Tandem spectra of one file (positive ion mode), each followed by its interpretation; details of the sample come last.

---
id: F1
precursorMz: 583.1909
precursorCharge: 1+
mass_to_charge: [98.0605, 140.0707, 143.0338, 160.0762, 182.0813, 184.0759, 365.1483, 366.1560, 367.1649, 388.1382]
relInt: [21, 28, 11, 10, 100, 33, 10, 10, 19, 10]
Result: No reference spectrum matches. No formula scored well. By mass alone: 140.0707 C7H10NO2+, 98.0605 C5H8NO+. RT 823 s.

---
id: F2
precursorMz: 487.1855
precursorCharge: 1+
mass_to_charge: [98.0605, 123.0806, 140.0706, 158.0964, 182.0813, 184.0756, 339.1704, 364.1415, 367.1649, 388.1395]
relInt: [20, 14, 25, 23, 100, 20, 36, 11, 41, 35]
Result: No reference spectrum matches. Candidate ion formulas, none certain: C20H31N4O8S+ 0.13. By mass alone: 158.0964 C11H12N+, 140.0706 C7H10NO2+, 123.0806 C8H11O+, 98.0605 C5H8NO+. RT 825 s.

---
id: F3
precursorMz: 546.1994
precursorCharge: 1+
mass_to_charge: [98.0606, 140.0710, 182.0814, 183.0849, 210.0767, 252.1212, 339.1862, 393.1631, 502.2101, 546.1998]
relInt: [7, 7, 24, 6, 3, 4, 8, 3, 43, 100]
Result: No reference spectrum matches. No formula scored well. Losses from the precursor: CO2 to 502.2101. By mass alone: 140.0710 C7H10NO2+, 98.0606 C5H8NO+. RT 826 s.

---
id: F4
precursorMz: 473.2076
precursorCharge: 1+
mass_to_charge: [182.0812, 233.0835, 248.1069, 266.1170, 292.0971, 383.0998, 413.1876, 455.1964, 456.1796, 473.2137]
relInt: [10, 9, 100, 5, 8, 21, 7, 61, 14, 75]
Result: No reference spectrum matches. Candidate ion formulas, none certain: C28H29N2O5+ 0.88. The first would be C28H28N2O5 as [M+H]+. If C28H29N2O5+: peaks explained: 455.1964 C28H27N2O4+, 413.1876 C26H25N2O3+, 292.0971 C18H14NO3+, 248.1069 C17H14NO+, 182.0812 C9H12NO3+. RT 827 s.

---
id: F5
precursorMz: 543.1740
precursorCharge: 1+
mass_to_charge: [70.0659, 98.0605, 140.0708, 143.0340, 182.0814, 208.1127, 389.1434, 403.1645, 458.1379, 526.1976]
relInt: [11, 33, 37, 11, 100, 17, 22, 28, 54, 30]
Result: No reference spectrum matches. No formula scored well. By mass alone: 143.0340 C6H7O4+, 140.0708 C7H10NO2+, 98.0605 C5H8NO+. RT 828 s.

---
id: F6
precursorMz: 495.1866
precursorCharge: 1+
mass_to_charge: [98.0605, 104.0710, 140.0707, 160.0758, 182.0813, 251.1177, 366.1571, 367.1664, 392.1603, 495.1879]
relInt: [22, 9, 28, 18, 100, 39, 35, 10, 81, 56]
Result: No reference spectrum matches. No formula scored well. By mass alone: 160.0758 C10H10NO+, 140.0707 C7H10NO2+, 104.0710 C4H10NO2+, 98.0605 C5H8NO+. RT 829 s.

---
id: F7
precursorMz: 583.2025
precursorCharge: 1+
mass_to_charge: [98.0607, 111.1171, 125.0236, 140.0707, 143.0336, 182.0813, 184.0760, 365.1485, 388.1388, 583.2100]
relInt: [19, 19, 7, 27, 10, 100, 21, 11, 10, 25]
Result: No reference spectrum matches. No formula scored well. By mass alone: 140.0707 C7H10NO2+, 125.0236 C6H5O3+, 111.1171 C8H15+, 98.0607 C5H8NO+. RT 830 s.

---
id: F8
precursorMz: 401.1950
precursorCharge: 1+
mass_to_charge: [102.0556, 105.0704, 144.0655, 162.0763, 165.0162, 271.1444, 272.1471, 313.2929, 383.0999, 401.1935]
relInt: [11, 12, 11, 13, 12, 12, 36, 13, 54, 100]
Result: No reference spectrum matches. No formula scored well. By mass alone: 162.0763 C6H12NO4+, 144.0655 C6H10NO3+, 105.0704 C8H9+, 102.0556 C4H8NO2+. RT 830 s.

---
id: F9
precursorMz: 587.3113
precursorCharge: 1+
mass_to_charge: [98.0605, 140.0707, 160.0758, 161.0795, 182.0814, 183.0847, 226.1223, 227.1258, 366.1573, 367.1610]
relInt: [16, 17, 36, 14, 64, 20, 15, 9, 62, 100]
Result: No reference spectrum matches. No formula scored well. By mass alone: 140.0707 C7H10NO2+, 98.0605 C5H8NO+. RT 835 s.

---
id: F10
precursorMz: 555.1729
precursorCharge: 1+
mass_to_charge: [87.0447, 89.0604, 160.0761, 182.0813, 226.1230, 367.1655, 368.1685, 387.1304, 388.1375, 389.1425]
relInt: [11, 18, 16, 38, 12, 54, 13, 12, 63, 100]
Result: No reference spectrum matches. No formula scored well. RT 836 s.

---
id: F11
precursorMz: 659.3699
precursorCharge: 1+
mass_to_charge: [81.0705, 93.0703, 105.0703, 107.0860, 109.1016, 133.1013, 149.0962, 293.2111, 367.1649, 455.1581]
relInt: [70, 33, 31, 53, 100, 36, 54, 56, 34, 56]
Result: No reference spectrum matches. No formula scored well. By mass alone: 149.0962 C10H13O+, 133.1013 C10H13+, 109.1016 C8H13+, 107.0860 C8H11+, 105.0703 C8H9+, 93.0703 C7H9+, 81.0705 C6H9+. RT 837 s.

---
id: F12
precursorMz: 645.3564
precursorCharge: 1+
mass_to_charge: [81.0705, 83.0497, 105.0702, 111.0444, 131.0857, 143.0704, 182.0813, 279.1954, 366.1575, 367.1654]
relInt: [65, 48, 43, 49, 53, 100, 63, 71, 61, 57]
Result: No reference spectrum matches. No formula scored well. By mass alone: 143.0704 C7H11O3+, 131.0857 C10H11+, 111.0444 C6H7O2+, 105.0702 C8H9+, 83.0497 C5H7O+, 81.0705 C6H9+. RT 838 s.

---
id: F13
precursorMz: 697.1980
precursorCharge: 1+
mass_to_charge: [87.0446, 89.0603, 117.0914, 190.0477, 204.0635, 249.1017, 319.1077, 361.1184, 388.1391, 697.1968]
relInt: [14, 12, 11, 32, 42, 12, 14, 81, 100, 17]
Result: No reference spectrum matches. No formula scored well. By mass alone: 117.0914 C6H13O2+, 89.0603 C4H9O2+, 87.0446 C4H7O2+. RT 838 s.

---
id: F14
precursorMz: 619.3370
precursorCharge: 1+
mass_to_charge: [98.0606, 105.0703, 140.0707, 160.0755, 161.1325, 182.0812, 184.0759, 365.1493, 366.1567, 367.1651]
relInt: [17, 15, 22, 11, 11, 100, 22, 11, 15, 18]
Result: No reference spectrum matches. No formula scored well. By mass alone: 161.1325 C12H17+, 140.0707 C7H10NO2+, 105.0703 C8H9+, 98.0606 C5H8NO+. RT 841 s.

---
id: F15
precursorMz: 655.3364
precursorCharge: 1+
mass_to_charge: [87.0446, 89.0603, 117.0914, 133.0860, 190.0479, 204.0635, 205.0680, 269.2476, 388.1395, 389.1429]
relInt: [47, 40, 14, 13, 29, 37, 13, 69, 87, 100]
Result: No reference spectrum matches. No formula scored well. By mass alone: 133.0860 C6H13O3+, 117.0914 C6H13O2+, 89.0603 C4H9O2+, 87.0446 C4H7O2+. Possible markers: 89.0603 (polyethylene glycol unit). RT 843 s.

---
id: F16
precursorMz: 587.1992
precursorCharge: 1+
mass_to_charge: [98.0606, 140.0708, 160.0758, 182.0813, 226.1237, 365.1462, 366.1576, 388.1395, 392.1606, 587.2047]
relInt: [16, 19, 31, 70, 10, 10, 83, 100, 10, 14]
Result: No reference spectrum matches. No formula scored well. By mass alone: 140.0708 C7H10NO2+, 98.0606 C5H8NO+. RT 844 s.

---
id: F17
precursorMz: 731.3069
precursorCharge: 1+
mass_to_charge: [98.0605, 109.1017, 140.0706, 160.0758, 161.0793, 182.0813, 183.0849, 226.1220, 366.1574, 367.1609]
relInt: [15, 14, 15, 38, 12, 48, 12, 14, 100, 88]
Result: The ion at 366.1574 would be the monomer if this is a proton-bound dimer. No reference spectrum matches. No formula scored well. By mass alone: 140.0706 C7H10NO2+, 109.1017 C8H13+, 98.0605 C5H8NO+. RT 847 s.

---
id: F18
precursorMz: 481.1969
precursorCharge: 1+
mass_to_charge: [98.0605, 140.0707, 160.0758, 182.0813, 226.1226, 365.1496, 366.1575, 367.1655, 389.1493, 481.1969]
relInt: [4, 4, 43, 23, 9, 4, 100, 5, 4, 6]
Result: Tentative composition C26H29N2O7+. RT 850 s.
Peak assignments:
481.1969 C26H29N2O7+ (precursor)
367.1655 C21H23N2O4+
366.1575 C21H22N2O4+•
226.1226 C15H16NO+
182.0813 C9H12NO3+
160.0758 C10H10NO+
140.0707 C7H10NO2+

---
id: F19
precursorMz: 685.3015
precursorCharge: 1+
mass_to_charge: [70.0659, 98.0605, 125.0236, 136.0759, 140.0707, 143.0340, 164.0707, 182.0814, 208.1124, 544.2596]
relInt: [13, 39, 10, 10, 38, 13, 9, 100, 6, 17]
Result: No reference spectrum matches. Candidate ion formulas, none certain: C28H49N2O17+ 0.11. By mass alone: 143.0340 C6H7O4+, 140.0707 C7H10NO2+, 136.0759 C8H10NO+, 125.0236 C6H5O3+, 98.0605 C5H8NO+. RT 850 s.

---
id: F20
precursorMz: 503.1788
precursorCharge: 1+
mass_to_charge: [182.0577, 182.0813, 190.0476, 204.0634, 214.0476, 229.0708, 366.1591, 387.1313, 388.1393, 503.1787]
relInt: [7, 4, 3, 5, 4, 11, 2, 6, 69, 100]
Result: Tentative composition C26H28N2NaO7+. Another ion of the same compound would help confirm this. RT 852 s.
Peak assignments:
503.1787 C26H28N2NaO7+ (precursor)
388.1393 C20H22NO7+
387.1313 C21H20N2NaO4+
229.0708 C10H13O6+
214.0476 C10H9NNaO3+
204.0634 C9H11NNaO3+
190.0476 C8H9NNaO3+
182.0813 C9H12NO3+
182.0577 C10H9NNaO+

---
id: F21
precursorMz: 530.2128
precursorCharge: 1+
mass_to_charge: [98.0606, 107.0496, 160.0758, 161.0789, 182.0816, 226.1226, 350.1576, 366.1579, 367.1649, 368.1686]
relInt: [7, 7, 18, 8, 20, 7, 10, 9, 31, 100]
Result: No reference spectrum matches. No formula scored well. By mass alone: 160.0758 C10H10NO+, 107.0496 C7H7O+, 98.0606 C5H8NO+. RT 852 s.

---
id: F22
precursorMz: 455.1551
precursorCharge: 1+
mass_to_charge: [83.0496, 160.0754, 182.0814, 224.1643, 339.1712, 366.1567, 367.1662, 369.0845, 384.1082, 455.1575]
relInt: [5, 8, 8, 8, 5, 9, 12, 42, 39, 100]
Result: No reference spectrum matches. No formula scored well. By mass alone: 83.0496 C5H7O+. RT 853 s.

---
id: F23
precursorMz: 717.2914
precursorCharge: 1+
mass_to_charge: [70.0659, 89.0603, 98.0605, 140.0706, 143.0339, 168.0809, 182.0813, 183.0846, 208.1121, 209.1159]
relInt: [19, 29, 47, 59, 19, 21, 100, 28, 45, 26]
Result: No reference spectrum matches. No formula scored well. By mass alone: 143.0339 C6H7O4+, 140.0706 C7H10NO2+, 98.0605 C5H8NO+, 89.0603 C4H9O2+. Possible markers: 89.0603 (polyethylene glycol unit). RT 854 s.

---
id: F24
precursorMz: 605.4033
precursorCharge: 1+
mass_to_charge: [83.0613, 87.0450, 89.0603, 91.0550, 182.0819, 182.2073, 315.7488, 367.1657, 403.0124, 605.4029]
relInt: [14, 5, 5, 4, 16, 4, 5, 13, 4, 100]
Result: Tentative composition C30H62KO9+. Another ion of the same compound would help confirm this. RT 856 s.

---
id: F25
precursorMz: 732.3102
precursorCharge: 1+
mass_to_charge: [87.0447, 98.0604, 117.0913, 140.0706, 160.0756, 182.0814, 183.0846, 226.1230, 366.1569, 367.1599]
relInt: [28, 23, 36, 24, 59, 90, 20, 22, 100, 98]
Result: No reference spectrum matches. Candidate ion formulas, none certain: C37H47N3NaO11+ 0.13. By mass alone: 160.0756 C10H10NO+, 140.0706 C7H10NO2+, 117.0913 C6H13O2+, 98.0604 C5H8NO+. RT 858 s.

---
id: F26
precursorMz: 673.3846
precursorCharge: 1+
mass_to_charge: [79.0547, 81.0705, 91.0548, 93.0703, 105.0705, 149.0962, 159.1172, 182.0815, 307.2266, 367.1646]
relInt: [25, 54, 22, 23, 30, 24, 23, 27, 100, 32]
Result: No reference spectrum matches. No formula scored well. By mass alone: 159.1172 C12H15+, 149.0962 C10H13O+, 105.0705 C8H9+, 93.0703 C7H9+, 91.0548 C7H7+, 81.0705 C6H9+, 79.0547 C6H7+. Possible markers: 91.0548 (benzyl or tropylium). RT 863 s.

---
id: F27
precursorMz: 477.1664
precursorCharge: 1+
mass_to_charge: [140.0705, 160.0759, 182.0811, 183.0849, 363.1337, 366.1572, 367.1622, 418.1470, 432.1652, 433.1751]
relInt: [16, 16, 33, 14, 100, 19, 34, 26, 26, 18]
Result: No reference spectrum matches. No formula scored well. By mass alone: 140.0705 C7H10NO2+. RT 863 s.

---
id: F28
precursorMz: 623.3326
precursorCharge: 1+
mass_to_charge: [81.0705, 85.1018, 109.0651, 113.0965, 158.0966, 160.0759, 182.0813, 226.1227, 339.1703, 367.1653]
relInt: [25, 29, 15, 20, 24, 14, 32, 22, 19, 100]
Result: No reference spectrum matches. Candidate ion formulas, none certain: C35H47N2O8+ 0.32. By mass alone: 158.0966 C11H12N+, 113.0965 C7H13O+, 109.0651 C7H9O+, 85.1018 C6H13+, 81.0705 C6H9+. RT 864 s.

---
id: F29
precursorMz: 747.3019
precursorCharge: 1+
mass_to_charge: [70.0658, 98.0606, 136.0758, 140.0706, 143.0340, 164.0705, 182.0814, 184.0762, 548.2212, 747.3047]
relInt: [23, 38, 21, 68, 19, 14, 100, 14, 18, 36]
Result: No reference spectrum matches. Candidate ion formulas, none certain: C42H43N4O9+ 0.19. By mass alone: 143.0340 C6H7O4+, 140.0706 C7H10NO2+, 136.0758 C8H10NO+, 98.0606 C5H8NO+. Possible markers: 136.0758 (tyrosine immonium). RT 865 s.

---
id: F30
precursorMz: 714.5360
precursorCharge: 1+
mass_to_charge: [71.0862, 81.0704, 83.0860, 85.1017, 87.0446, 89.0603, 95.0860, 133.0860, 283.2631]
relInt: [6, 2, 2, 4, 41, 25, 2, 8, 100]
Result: Tentatively CCCCCCCCCCCCCCCC(=O)OCCOCCOCCOCCOCCOCCOCCOCCOCCOCCO or a related isomer (C36H72O12, [M+NH4]+). Class: Fatty Acyls. RT 866 s.
Peak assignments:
283.2631 C18H35O2+
133.0860 C6H13O3+
89.0603 C4H9O2+
87.0446 C4H7O2+
85.1017 C6H13+
71.0862 C5H11+
Candidates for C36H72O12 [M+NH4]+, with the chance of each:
CCCCCCCCCCCCCCCC(=O)OCCOCCOCCOCCOCCOCCOCCOCCOCCOCCO, p=0.61
none of these, p=0.39

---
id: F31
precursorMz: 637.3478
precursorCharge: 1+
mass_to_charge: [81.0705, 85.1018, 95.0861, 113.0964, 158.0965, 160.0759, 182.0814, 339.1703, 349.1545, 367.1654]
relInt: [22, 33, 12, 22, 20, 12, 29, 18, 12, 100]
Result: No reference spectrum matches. Candidate ion formulas, none certain: C36H49N2O8+ 0.21. By mass alone: 158.0965 C11H12N+, 113.0964 C7H13O+, 95.0861 C7H11+, 85.1018 C6H13+, 81.0705 C6H9+. RT 867 s.

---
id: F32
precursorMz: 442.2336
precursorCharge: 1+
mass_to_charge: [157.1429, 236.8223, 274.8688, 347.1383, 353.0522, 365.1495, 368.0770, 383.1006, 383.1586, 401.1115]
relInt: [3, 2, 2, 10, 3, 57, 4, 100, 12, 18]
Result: Tentative composition C24H32N3O5+. Some main peaks are unassigned, so the spectrum may be mixed. RT 870 s.

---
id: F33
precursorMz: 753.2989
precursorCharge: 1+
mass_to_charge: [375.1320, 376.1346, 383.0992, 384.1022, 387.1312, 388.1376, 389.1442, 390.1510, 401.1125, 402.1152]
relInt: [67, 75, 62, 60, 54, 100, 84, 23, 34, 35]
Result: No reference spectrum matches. No formula scored well. RT 871 s.

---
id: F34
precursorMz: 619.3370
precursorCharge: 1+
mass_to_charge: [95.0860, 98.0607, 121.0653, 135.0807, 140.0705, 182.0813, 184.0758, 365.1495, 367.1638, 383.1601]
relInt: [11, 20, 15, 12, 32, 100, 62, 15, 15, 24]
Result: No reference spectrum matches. Candidate ion formulas, none certain: C36H47N2O7+ 0.08. By mass alone: 140.0705 C7H10NO2+, 135.0807 C9H11O+, 121.0653 C8H9O+, 98.0607 C5H8NO+, 95.0860 C7H11+. RT 873 s.

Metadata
Study organism: Streptomyces
Mass spectrometer: Q Exactive
Study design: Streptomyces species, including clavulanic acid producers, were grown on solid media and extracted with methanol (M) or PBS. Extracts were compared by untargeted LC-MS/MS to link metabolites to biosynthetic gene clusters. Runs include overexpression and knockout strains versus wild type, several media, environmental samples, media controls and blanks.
Genotype: wild type
Extract: methanol
Study: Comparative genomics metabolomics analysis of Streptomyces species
